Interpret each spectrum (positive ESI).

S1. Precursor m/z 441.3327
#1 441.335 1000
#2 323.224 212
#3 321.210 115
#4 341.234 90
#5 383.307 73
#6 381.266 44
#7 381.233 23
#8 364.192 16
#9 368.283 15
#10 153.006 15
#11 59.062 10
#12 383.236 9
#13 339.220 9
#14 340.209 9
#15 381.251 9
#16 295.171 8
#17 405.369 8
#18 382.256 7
Ion formula probably C27H46NaO3+. Another ion of the same compound would help confirm this. Elutes at 3.2 min.

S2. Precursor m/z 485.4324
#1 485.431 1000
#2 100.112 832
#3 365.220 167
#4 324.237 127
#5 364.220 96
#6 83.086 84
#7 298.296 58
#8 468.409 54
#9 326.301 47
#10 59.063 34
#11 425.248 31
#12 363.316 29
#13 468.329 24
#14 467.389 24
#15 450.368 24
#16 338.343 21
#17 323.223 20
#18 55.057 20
Ranked ion formulas (unconfirmed): C28H57N2O4+ 0.88. If right, neutral C28H56N2O4, [M+H]+. Assuming C28H57N2O4+: fragments: 468.409 C28H54NO4+, 100.112 C6H14N+, 83.086 C6H11+. Elutes at 3.4 min.

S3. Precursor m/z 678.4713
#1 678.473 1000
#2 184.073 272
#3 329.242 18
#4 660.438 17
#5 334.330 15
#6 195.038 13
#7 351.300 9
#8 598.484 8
Ion formula probably C35H69NO9P+. Likely class: Glycerophospholipids. Elutes at 3.3 min.
Assigned peaks: 184.073 = C5H15NO4P+ | 678.473 = precursor

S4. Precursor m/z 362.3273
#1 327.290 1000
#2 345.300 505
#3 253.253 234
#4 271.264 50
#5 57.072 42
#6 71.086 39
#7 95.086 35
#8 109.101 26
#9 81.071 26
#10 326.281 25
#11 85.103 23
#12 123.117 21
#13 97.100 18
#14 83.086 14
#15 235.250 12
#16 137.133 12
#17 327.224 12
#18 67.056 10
Likely the lipid MG 17:0 (C20H40O4, [M+NH4]+). Elutes at 3.4 min.
Assigned peaks: 253.253 = C17H33O+ | 271.264 = C17H35O2+ (loss of C3H9NO2) | 327.290 = C20H39O3+ (loss of H2O + NH3) | 345.300 = C20H41O4+ (loss of NH3)

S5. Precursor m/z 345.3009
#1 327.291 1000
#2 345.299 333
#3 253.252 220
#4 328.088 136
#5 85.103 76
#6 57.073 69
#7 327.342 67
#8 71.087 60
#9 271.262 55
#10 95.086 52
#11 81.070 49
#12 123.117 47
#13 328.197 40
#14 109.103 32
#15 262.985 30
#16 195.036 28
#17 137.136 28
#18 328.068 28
A weak lead: MG 17:0, C20H40O4, [M+H]+. This scan alone may not settle the call. Elutes at 3.3 min.
Assigned peaks: 71.087 = C5H11+ | 81.070 = C6H9+ | 95.086 = C7H11+ | 123.117 = C9H15+ | 253.252 = C17H33O+ (loss of C3H8O3) | 271.262 = C17H35O2+ (loss of C3H6O2) | 327.291 = C20H39O3+ (loss of H2O) | 345.299 = precursor

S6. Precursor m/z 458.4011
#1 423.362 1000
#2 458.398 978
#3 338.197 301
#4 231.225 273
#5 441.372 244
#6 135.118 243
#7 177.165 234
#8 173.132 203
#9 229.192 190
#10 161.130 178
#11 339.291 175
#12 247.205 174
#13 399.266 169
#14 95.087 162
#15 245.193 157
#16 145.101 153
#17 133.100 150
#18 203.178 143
Ion formula probably C30H52NO2+. Elutes at 3.3 min.
Assigned peaks: 95.087 = C7H11+ | 135.118 = C10H15+ | 145.101 = C11H13+ | 173.132 = C13H17+ | 177.165 = C13H21+ | 245.193 = C17H25O+ | 247.205 = C17H27O+ | 423.362 = C30H47O+ (loss of H2O + NH3) | 441.372 = C30H49O2+ (loss of NH3) | 458.398 = precursor

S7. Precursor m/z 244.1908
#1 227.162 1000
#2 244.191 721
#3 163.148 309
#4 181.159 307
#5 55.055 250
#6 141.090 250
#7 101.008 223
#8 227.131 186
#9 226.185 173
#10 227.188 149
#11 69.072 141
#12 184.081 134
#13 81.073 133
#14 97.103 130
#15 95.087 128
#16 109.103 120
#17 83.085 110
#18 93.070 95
Composition C13H26NO3+; not identified further. Another ion of the same compound would help confirm this. Elutes at 3.4 min.

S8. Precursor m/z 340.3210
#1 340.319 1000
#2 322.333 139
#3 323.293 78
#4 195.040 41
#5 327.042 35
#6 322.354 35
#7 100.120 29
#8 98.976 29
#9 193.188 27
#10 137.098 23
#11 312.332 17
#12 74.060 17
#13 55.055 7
Ion formula probably C21H42NO2+. Elutes at 3.3 min.

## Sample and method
Sample origin: Homo sapiens
Method: positive mode QTOF
Strain: HepG2
Material: cultured liver cells
Project: Metabolomics Workbench ST000665 - GNPS - Nonalcoholic fatty liver disease (NAFLD) Studies
